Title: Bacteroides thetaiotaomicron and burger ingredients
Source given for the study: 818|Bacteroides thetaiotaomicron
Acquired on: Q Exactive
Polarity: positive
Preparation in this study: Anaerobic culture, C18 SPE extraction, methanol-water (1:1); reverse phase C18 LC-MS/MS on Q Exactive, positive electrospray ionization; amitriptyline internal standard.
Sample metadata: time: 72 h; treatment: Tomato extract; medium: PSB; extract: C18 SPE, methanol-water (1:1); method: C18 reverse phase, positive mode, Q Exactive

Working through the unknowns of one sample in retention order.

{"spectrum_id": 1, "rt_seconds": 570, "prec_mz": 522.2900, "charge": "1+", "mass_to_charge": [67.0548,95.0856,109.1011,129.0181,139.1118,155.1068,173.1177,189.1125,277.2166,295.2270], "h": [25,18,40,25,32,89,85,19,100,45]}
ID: Small ions: 173.1177 C9H17O3+, 155.1068 C9H15O2+, 139.1118 C9H15O+, 109.1011 C8H13+, 95.0856 C7H11+, 67.0548 C5H7+. Formula candidates: C24H44NO11+ (100% of fragment height).

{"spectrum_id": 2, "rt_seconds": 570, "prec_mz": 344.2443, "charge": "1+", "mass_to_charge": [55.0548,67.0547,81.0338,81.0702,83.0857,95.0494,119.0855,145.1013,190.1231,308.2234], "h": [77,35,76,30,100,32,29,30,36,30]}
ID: Neutral losses: 2 H2O to 308.2234. Formula candidates: C18H34NO5+ (86% of fragment height). If right, neutral C18H33NO5, [M+H]+. Under C18H34NO5+: fragment formulas: 308.2234 C18H30NO3+, 145.1013 C11H13+, 119.0855 C9H11+, 95.0494 C6H7O+, 83.0857 C6H11+, 81.0702 C6H9+, 81.0338 C5H5O+, 67.0547 C5H7+, 55.0548 C4H7+.

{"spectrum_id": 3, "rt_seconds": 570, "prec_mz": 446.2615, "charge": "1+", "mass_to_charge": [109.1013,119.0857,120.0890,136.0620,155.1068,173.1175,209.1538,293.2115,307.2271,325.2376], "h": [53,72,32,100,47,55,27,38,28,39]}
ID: Small ions: 173.1175 C9H17O3+, 155.1068 C9H15O2+, 136.0620 C5H6N5+, 119.0857 C9H11+, 109.1013 C8H13+. Often a marker: 136.0620 (protonated adenine); isomers are possible. Formula candidates: C19H36N5O7+ (89% of fragment height).

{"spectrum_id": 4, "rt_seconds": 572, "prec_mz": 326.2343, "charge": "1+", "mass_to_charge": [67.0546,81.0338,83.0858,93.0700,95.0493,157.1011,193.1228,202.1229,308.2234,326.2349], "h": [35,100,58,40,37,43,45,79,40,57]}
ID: Best ion formula, uncertain: C18H32NO4+. (p = 0.63).
Fragment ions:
  m/z 67.0546 C5H7+
  m/z 81.0338 C5H5O+
  m/z 83.0858 C6H11+
  m/z 93.0700 C7H9+
  m/z 95.0493 C6H7O+
  m/z 157.1011 C12H13+ (loss of C6H19NO4)
  m/z 193.1228 C12H17O2+ (loss of C6H15NO2)
  m/z 308.2234 C18H30NO3+ (loss of H2O)
  m/z 326.2349 precursor

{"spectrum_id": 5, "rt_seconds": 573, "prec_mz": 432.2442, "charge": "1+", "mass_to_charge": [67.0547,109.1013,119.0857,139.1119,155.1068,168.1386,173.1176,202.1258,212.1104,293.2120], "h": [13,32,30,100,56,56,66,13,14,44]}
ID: Small ions: 173.1176 C9H17O3+, 168.1386 C10H18NO+, 155.1068 C9H15O2+, 139.1119 C9H15O+, 119.0857 C9H11+, 109.1013 C8H13+, 67.0547 C5H7+.

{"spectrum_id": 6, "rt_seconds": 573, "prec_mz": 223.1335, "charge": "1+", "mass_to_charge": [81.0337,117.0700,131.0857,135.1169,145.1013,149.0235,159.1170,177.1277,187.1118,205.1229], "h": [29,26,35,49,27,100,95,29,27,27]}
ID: Ion formula C13H19O3+; adduct and structure open. (p = 0.97).
Fragment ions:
  m/z 81.0337 C5H5O+ (loss of C8H14O2)
  m/z 117.0700 C9H9+ (loss of C4H10O3)
  m/z 131.0857 C10H11+ (loss of C3H8O3)
  m/z 135.1169 C10H15+ (loss of C3H4O3)
  m/z 145.1013 C11H13+ (loss of C2H6O3)
  m/z 159.1170 C12H15+ (loss of CH2O2 + H2O)
  m/z 177.1277 C12H17O+ (loss of CH2O2)
  m/z 187.1118 C13H15O+ (loss of 2 H2O)
  m/z 205.1229 C13H17O2+ (loss of H2O)

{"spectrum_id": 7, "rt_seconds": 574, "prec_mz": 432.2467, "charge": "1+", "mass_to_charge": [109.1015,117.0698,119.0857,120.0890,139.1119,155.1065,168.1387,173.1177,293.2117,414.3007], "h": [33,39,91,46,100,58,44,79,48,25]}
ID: Small ions: 173.1177 C9H17O3+, 168.1387 C10H18NO+, 155.1065 C9H15O2+, 139.1119 C9H15O+, 119.0857 C9H11+, 117.0698 C9H9+, 109.1015 C8H13+.

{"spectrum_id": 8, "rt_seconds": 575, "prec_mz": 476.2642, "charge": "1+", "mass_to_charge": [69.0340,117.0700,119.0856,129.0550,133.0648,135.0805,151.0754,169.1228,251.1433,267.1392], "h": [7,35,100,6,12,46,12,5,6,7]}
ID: Best ion formula, uncertain: C26H38NO7+. (p = 0.61).
Fragment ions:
  m/z 69.0340 C4H5O+
  m/z 117.0700 C9H9+
  m/z 119.0856 C9H11+
  m/z 129.0550 C6H9O3+
  m/z 133.0648 C9H9O+
  m/z 135.0805 C9H11O+
  m/z 151.0754 C9H11O2+
  m/z 169.1228 C10H17O2+
  m/z 251.1433 C18H19O+
  m/z 267.1392 C18H19O2+
